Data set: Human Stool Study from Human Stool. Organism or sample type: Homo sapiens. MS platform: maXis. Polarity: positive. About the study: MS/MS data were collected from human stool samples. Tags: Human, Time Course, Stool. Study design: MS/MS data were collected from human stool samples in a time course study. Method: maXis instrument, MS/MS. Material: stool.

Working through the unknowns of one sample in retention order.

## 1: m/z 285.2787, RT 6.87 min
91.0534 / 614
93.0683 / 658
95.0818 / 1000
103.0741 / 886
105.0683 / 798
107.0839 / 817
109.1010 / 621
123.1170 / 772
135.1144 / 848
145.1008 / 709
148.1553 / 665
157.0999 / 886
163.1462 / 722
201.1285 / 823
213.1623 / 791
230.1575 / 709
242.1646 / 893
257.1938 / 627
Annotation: Tentative composition C18H37O2+. This scan alone may not settle the call.

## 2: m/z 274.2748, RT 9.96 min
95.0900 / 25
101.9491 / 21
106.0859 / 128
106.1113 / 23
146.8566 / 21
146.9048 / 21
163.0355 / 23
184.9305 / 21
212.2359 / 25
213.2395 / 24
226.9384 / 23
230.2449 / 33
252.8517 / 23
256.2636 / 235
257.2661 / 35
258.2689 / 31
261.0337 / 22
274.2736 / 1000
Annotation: Likely formula C16H35NO2 ([M+H]+, ion C16H36NO2+). (p = 0.74).
Peak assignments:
  m/z 274.2736 C16H36NO2+ precursor
  m/z 256.2636 C16H34NO+ (loss of H2O)
  m/z 212.2359 C14H30N+ (loss of C2H6O2)
  m/z 106.0859 C4H12NO2+ (loss of C12H24)
Candidates, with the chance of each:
  0.09 Palmitic acid, CCCCCCCCCCCCCCCC(=O)O as [M+NH4]+
  0.03 Lauryldiethanolamine, CCCCCCCCCCCCN(CCO)CCO as [M+H]+
  0.88 not listed

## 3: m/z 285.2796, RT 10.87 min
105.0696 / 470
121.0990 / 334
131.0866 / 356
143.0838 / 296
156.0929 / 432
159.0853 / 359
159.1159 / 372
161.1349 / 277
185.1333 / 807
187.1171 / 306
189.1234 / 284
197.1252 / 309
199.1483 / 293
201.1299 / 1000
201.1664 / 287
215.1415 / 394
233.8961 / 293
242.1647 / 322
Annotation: Tentative composition C18H37O2+. This scan alone may not settle the call.

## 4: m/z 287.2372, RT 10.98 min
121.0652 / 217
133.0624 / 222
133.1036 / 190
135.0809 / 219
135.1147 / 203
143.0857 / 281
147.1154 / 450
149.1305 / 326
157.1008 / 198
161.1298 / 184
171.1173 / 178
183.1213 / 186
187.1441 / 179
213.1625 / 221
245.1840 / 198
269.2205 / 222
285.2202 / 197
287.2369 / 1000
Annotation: Tentative composition C20H31O+.

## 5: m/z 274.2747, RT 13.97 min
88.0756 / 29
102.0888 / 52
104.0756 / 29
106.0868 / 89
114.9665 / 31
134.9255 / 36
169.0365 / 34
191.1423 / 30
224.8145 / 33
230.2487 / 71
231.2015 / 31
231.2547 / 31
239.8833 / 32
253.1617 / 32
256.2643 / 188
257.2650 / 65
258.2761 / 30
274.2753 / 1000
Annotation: Tentative composition C16H36NO2+.

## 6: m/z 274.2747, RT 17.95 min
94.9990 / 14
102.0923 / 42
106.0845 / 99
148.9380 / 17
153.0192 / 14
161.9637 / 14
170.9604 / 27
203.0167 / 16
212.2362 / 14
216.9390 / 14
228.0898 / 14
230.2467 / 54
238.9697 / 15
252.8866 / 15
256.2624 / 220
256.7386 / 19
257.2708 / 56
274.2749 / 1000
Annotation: Tentative composition C16H36NO2+. (p = 0.85).
Peak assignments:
  m/z 274.2749 C16H36NO2+ precursor
  m/z 256.2624 C16H34NO+ (loss of H2O)
  m/z 230.2467 C14H32NO+ (loss of C2H4O)
  m/z 212.2362 C14H30N+ (loss of C2H6O2)
  m/z 106.0845 C4H12NO2+ (loss of C12H24)
  m/z 102.0923 C5H12NO+ (loss of C11H24O)
Candidates, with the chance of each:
  0.24 Palmitic acid, CCCCCCCCCCCCCCCC(=O)O as [M+NH4]+
  0.08 Lauryldiethanolamine, CCCCCCCCCCCCN(CCO)CCO as [M+H]+
  0.68 not listed

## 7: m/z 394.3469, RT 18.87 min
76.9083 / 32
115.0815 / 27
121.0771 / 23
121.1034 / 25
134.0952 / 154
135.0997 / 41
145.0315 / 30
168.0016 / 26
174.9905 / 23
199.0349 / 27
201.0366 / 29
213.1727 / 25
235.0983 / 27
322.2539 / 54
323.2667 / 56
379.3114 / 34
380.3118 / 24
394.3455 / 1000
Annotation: Tentatively DODPA, CC(C)(C)CC(C)(C)c1ccc(Nc2ccc(C(C)(C)CC(C)(C)C)cc2)cc1 or a related isomer (C28H43N, [M+H]+).
